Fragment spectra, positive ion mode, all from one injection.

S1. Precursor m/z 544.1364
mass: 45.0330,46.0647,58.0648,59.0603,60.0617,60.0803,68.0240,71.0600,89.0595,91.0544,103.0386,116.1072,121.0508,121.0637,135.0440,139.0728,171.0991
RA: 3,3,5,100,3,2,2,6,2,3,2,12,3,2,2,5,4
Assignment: Fragments with one fitting formula: 116.1072 C6H14NO+, 71.0600 C3H7N2+, 59.0603 C2H7N2+, 58.0648 C3H8N+. Observed at 5.6 min.

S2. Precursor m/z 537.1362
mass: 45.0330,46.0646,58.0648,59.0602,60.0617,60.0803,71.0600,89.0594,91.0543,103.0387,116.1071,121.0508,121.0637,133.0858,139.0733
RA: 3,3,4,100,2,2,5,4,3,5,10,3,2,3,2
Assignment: Fragments with one fitting formula: 116.1071 C6H14NO+, 59.0602 C2H7N2+. Observed at 5.6 min.

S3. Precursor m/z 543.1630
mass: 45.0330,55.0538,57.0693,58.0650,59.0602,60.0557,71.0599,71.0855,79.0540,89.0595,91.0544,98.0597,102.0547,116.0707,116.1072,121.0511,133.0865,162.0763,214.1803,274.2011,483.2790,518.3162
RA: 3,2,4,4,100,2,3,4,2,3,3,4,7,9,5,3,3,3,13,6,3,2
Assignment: Fragments with one fitting formula: 116.1072 C6H14NO+, 116.0707 C5H10NO2+, 102.0547 C4H8NO2+, 59.0602 C2H7N2+. Observed at 5.8 min.

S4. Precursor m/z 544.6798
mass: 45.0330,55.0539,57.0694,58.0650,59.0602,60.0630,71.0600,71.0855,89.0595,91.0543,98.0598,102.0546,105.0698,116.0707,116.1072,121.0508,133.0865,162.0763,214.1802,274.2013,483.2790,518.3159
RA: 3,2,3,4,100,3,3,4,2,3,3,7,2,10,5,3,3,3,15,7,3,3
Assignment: Fragments with one fitting formula: 116.1072 C6H14NO+, 116.0707 C5H10NO2+, 102.0546 C4H8NO2+, 59.0602 C2H7N2+. Observed at 5.8 min.

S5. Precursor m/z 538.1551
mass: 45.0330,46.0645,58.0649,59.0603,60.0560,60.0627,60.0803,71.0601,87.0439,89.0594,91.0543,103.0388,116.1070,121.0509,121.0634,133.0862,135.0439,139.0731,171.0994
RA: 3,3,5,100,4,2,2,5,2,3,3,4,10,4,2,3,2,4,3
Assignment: Fragments with one fitting formula: 116.1070 C6H14NO+, 71.0601 C3H7N2+, 59.0603 C2H7N2+. Observed at 5.6 min.

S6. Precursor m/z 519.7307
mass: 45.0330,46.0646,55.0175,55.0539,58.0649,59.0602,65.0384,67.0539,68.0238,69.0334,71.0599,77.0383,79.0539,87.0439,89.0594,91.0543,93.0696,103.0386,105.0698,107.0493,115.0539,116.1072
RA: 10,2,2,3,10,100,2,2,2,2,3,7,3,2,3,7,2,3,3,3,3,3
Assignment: Fragments with one fitting formula: 91.0543 C7H7+, 77.0383 C6H5+, 59.0602 C2H7N2+, 58.0649 C3H8N+. Observed at 5.6 min.

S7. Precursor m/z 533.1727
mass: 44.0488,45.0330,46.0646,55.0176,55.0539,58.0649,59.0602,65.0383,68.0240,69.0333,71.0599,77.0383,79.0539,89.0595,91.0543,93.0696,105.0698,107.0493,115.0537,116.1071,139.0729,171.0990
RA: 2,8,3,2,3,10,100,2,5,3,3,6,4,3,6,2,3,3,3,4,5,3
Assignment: Fragments with one fitting formula: 91.0543 C7H7+, 77.0383 C6H5+, 68.0240 C2H2N3+, 59.0602 C2H7N2+, 58.0649 C3H8N+. Observed at 5.6 min.

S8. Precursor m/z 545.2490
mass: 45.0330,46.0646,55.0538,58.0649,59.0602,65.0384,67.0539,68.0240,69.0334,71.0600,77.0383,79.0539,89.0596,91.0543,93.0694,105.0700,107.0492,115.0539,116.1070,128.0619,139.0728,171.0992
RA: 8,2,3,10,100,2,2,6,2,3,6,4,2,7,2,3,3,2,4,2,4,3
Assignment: Fragments with one fitting formula: 91.0543 C7H7+, 77.0383 C6H5+, 68.0240 C2H2N3+, 59.0602 C2H7N2+, 58.0649 C3H8N+. Observed at 5.6 min.

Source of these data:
Source given for the study: Water
Method: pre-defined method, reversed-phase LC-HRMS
Material: river water passive sampler extract
